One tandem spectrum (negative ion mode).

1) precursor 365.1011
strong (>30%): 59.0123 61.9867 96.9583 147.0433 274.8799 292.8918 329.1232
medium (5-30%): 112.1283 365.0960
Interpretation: Mass differences fit HCl to 329.1232. By mass alone: 59.0123 C2H3O2-. Formula: undetermined. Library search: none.
